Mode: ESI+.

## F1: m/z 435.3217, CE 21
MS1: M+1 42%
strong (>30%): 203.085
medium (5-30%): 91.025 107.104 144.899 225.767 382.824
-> Ranked ion formulas (unconfirmed): C25H43N2O4+, score 0.26. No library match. Retention time: 23.7 min.

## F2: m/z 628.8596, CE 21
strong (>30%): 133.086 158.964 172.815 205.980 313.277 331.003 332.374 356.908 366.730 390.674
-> Likely inorganic or metal-containing ion. Retention time: 23.8 min.

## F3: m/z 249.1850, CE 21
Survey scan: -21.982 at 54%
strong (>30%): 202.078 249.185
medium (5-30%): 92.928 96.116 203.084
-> Best ion formula, uncertain: C16H25O2+. Much of the strong signal is not assigned to this ion. Retention time: 23.8 min.

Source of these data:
Sample origin: Homo sapiens; human cytomegalovirus
Mass spectrometer: Thermo Orbitrap Exploris 240
Sample: dose: 100 ug/mL; time: 72 hours post infection; treatment: HCMV infection with phosphonoacetic acid; material: cultured primary fibroblast cells; method: positive mode, reversed phase C18; strain: primary human foreskin fibroblasts (HFF)
Project: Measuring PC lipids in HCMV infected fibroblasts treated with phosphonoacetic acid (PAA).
